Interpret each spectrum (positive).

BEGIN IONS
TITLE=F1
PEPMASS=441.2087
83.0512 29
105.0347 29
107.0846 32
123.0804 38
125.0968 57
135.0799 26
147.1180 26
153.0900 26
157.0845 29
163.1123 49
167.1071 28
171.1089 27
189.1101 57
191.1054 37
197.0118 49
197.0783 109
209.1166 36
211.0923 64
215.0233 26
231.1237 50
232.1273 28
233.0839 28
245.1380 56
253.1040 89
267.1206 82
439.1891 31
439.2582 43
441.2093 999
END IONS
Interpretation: Best ion formula, uncertain: C20H34NaO9+. RT 4.6 min.
Fragment ions: 105.0347 = C7H5O+ | 123.0804 = C8H11O+ | 125.0968 = C8H13O+ | 135.0799 = C9H11O+ | 147.1180 = C11H15+ | 163.1123 = C11H15O+ | 167.1071 = C10H15O2+ | 189.1101 = C9H17O4+ | 211.0923 = C9H16NaO4+ | 231.1237 = C11H19O5+ | 441.2093 = C20H34NaO9+ precursor

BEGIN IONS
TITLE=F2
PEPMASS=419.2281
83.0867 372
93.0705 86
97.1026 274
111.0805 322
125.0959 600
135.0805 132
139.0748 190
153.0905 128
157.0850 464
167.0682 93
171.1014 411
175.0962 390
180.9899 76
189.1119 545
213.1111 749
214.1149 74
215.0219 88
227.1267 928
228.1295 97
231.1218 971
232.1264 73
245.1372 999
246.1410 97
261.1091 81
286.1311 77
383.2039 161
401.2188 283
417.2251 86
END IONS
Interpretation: Best ion formula, uncertain: C20H35O9+. Another ion of the same compound would help confirm this. Confidence 0.66. RT 4.6 min.
Fragment ions: 83.0867 = C6H11+ | 93.0705 = C7H9+ | 97.1026 = C7H13+ | 111.0805 = C7H11O+ | 125.0959 = C8H13O+ | 135.0805 = C9H11O+ | 139.0748 = C8H11O2+ | 153.0905 = C9H13O2+ | 157.0850 = C8H13O3+ | 167.0682 = C9H11O3+ | 171.1014 = C9H15O3+ | 175.0962 = C8H15O4+ | 189.1119 = C9H17O4+ | 213.1111 = C11H17O4+ | 227.1267 = C12H19O4+ | 231.1218 = C11H19O5+ | 245.1372 = C12H21O5+ | 383.2039 = C20H31O7+ (2 H2O lost) | 401.2188 = C20H33O8+ (H2O lost)

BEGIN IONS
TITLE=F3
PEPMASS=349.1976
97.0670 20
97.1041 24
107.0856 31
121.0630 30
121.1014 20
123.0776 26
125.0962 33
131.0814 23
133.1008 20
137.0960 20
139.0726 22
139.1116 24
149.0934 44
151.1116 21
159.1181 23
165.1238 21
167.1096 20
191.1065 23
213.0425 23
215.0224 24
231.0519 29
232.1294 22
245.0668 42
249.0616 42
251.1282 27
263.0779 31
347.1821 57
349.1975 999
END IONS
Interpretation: Best ion formula, uncertain: C20H29O5+. A better scan would help confirm this. RT 4.6 min.

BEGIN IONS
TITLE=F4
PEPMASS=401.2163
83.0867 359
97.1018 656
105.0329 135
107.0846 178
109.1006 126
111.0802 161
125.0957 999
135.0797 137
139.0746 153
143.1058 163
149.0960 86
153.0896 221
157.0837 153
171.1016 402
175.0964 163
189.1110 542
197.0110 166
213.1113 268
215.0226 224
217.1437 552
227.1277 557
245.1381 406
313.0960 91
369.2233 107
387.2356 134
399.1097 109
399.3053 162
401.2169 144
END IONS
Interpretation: Best ion formula, uncertain: C20H33O8+. Confidence 0.78. RT 4.6 min.
Fragment ions: 83.0867 = C6H11+ | 97.1018 = C7H13+ | 105.0329 = C7H5O+ | 107.0846 = C8H11+ | 109.1006 = C8H13+ | 111.0802 = C7H11O+ | 125.0957 = C8H13O+ | 135.0797 = C9H11O+ | 139.0746 = C8H11O2+ | 143.1058 = C8H15O2+ | 149.0960 = C10H13O+ | 153.0896 = C9H13O2+ | 157.0837 = C8H13O3+ | 171.1016 = C9H15O3+ | 175.0964 = C8H15O4+ | 189.1110 = C9H17O4+ | 213.1113 = C11H17O4+ | 217.1437 = C11H21O4+ | 227.1277 = C12H19O4+ | 245.1381 = C12H21O5+ | 401.2169 = C20H33O8+ precursor

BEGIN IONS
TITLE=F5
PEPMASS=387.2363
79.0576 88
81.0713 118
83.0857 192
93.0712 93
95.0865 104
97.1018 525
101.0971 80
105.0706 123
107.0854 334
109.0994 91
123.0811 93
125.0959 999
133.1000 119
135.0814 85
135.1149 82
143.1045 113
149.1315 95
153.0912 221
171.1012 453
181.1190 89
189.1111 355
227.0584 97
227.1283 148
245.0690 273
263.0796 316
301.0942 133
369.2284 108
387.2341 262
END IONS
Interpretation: Best ion formula, uncertain: C20H35O7+. Confidence 0.56. RT 4.7 min.
Fragment ions: 81.0713 = C6H9+ | 83.0857 = C6H11+ | 93.0712 = C7H9+ | 95.0865 = C7H11+ | 97.1018 = C7H13+ | 101.0971 = C6H13O+ | 105.0706 = C8H9+ | 107.0854 = C8H11+ | 109.0994 = C8H13+ | 123.0811 = C8H11O+ | 125.0959 = C8H13O+ | 133.1000 = C10H13+ | 135.0814 = C9H11O+ | 135.1149 = C10H15+ | 143.1045 = C8H15O2+ | 149.1315 = C11H17+ | 153.0912 = C9H13O2+ | 171.1012 = C9H15O3+ | 189.1111 = C9H17O4+ | 227.1283 = C12H19O4+ | 369.2284 = C20H33O6+ (H2O lost) | 387.2341 = C20H35O7+ precursor

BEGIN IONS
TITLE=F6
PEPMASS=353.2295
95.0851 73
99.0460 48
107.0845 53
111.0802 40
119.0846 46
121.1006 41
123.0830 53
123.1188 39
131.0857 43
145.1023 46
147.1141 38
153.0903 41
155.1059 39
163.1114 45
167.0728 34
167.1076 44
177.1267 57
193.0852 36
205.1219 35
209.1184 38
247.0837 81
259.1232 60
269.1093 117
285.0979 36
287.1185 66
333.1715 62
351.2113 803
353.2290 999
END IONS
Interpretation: Best ion formula, uncertain: C20H33O5+. A better scan would help confirm this. RT 4.7 min.

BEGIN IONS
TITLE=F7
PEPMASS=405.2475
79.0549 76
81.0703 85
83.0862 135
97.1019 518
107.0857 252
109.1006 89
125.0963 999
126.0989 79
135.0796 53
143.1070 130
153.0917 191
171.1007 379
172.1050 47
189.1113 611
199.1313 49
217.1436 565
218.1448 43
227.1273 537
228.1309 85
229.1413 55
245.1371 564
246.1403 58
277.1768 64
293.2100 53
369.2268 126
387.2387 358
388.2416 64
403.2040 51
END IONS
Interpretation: Best ion formula, uncertain: C20H37O8+. RT 4.7 min.
Fragment ions: 79.0549 = C6H7+ | 81.0703 = C6H9+ | 83.0862 = C6H11+ | 97.1019 = C7H13+ | 107.0857 = C8H11+ | 109.1006 = C8H13+ | 125.0963 = C8H13O+ | 135.0796 = C9H11O+ | 143.1070 = C8H15O2+ | 153.0917 = C9H13O2+ | 171.1007 = C9H15O3+ | 189.1113 = C9H17O4+ | 199.1313 = C11H19O3+ | 217.1436 = C11H21O4+ | 227.1273 = C12H19O4+ | 229.1413 = C12H21O4+ | 245.1371 = C12H21O5+ | 277.1768 = C17H25O3+ | 293.2100 = C18H29O3+ | 369.2268 = C20H33O6+ (2 H2O lost) | 387.2387 = C20H35O7+ (H2O lost)

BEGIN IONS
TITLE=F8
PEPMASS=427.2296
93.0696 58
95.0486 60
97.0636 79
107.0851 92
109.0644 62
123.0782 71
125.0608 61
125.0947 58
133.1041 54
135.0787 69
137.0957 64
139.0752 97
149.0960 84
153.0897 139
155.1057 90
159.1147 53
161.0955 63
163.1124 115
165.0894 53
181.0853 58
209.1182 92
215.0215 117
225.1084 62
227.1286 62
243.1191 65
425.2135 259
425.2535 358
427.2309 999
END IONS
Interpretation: The ion is C20H36NaO8+. Likely class: Fatty Acyls. Another ion of the same compound would help confirm this. Confidence 0.98. RT 4.7 min.
Fragment ions: 93.0696 = C7H9+ | 95.0486 = C6H7O+ | 107.0851 = C8H11+ | 109.0644 = C7H9O+ | 125.0608 = C7H9O2+ | 137.0957 = C9H13O+ | 139.0752 = C8H11O2+ | 149.0960 = C10H13O+ | 155.1057 = C9H15O2+ | 161.0955 = C11H13O+ | 163.1124 = C11H15O+ | 181.0853 = C10H13O3+ | 209.1182 = C12H17O3+ | 225.1084 = C10H18NaO4+ | 227.1286 = C12H19O4+ | 427.2309 = C20H36NaO8+ precursor

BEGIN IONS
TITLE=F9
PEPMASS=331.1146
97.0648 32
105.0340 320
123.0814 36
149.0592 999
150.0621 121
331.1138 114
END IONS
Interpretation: C16H20NaO6+; most likely C16H20O6 as [M+Na]+. No structure assigned. Confidence 0.82. RT 4.8 min.
Fragment ions: 105.0340 = C7H5O+ | 149.0592 = C9H9O2+ | 331.1138 = C16H20NaO6+ precursor
Structure candidates for C16H20O6 [M+Na]+, most likely first: 0.09 2-[2-(2-prop-2-enoyloxyethoxy)ethoxy]ethyl benzoate, C=CC(=O)OCCOCCOCCOC(=O)c1ccccc1 | 0.08 CCOC(=O)CC1(C2(c3ccccc3)OCCO2)OCCO1 | 0.83 other

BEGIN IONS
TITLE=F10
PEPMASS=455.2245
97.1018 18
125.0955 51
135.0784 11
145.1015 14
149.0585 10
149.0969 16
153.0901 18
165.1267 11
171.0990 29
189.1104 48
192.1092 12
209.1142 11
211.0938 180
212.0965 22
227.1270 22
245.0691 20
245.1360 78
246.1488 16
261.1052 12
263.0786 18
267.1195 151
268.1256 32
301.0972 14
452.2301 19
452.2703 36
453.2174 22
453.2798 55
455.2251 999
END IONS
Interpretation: Best ion formula, uncertain: C21H36NaO9+. RT 4.8 min.
Fragment ions: 97.1018 = C7H13+ | 125.0955 = C8H13O+ | 145.1015 = C11H13+ | 149.0969 = C10H13O+ | 153.0901 = C9H13O2+ | 165.1267 = C11H17O+ | 189.1104 = C9H17O4+ | 455.2251 = C21H36NaO9+ precursor

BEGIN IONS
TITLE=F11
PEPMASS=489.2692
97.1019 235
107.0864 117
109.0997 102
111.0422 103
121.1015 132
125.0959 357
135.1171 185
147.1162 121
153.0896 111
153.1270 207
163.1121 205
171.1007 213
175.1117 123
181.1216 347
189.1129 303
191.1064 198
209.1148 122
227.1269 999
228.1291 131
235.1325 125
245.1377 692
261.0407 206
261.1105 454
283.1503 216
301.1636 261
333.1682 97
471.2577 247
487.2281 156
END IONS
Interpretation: Best ion formula, uncertain: C24H41O10+. Confidence 0.56. RT 4.9 min.
Fragment ions: 97.1019 = C7H13+ | 107.0864 = C8H11+ | 109.0997 = C8H13+ | 111.0422 = C6H7O2+ | 121.1015 = C9H13+ | 125.0959 = C8H13O+ | 135.1171 = C10H15+ | 147.1162 = C11H15+ | 153.0896 = C9H13O2+ | 153.1270 = C10H17O+ | 163.1121 = C11H15O+ | 171.1007 = C9H15O3+ | 175.1117 = C12H15O+ | 181.1216 = C11H17O2+ | 189.1129 = C9H17O4+ | 191.1064 = C12H15O2+ | 209.1148 = C12H17O3+ | 227.1269 = C12H19O4+ | 235.1325 = C14H19O3+ | 245.1377 = C12H21O5+ | 261.0407 = C13H9O6+ | 261.1105 = C15H17O4+ | 283.1503 = C15H23O5+ | 301.1636 = C15H25O6+ | 471.2577 = C24H39O9+ (H2O lost)

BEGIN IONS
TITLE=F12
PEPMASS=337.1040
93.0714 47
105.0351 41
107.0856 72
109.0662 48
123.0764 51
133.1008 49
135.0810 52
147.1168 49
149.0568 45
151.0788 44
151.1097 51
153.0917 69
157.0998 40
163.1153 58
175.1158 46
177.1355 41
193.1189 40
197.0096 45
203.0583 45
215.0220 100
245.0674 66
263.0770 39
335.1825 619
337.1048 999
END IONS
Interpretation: Best ion formula, uncertain: C18H18NaO5+. A better scan would help confirm this. RT 4.9 min.

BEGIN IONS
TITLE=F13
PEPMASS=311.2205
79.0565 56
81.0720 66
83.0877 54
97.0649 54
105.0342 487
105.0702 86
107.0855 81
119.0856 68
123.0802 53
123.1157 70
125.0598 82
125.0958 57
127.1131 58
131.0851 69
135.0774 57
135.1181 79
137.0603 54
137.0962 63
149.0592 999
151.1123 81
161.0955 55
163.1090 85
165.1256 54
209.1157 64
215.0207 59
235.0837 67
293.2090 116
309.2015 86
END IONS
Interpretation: C18H31O4+; most likely C18H30O4 as [M+H]+. No structure assigned. Confidence 0.83. RT 4.9 min.
Fragment ions: 97.0649 = C6H9O+ | 105.0342 = C7H5O+ | 105.0702 = C8H9+ | 107.0855 = C8H11+ | 119.0856 = C9H11+ | 123.0802 = C8H11O+ | 123.1157 = C9H15+ | 125.0598 = C7H9O2+ | 125.0958 = C8H13O+ | 127.1131 = C8H15O+ | 131.0851 = C10H11+ | 135.1181 = C10H15+ | 137.0603 = C8H9O2+ | 137.0962 = C9H13O+ | 149.0592 = C9H9O2+ | 151.1123 = C10H15O+ | 161.0955 = C11H13O+ | 165.1256 = C11H17O+ | 209.1157 = C12H17O3+ | 293.2090 = C18H29O3+ (H2O lost)

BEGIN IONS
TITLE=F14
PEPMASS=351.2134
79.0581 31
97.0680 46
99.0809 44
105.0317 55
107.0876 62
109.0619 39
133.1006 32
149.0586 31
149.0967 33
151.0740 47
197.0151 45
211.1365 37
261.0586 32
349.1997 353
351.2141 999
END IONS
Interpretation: The ion is C20H31O5+. A better scan would help confirm this. RT 5.0 min.

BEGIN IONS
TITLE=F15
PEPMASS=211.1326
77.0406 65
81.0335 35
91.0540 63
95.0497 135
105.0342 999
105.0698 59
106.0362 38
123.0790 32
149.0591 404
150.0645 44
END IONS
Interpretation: C12H19O3+; most likely C12H18O3 as [M+H]+. No structure assigned. Confidence 0.85. RT 5.0 min.
Fragment ions: 91.0540 = C7H7+ | 95.0497 = C6H7O+ | 105.0342 = C7H5O+ | 105.0698 = C8H9+ | 149.0591 = C9H9O2+ (C3H10O lost)

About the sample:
Organism or sample type: Homo sapiens
Mass spectrometer: maXis
Preparation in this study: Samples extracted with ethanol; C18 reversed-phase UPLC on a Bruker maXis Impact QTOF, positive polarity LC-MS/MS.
Clinical group: healthy late preterm infant
Method: C18 RP-UPLC maXis Impact positive mode
Material: oral cavity swab
Repository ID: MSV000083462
